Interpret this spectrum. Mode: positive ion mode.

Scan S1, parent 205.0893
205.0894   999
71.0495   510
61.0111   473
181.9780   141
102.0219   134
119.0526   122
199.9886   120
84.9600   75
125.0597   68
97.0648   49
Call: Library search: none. Candidate ion formulas, none certain: C9H17O3S+ 0.47. By mass alone: 97.0648 C6H9O+, 71.0495 C4H7O+. Retention 0.4 min.

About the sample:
Source given for the study: environmental samples
Acquired on: Q Exactive
Method: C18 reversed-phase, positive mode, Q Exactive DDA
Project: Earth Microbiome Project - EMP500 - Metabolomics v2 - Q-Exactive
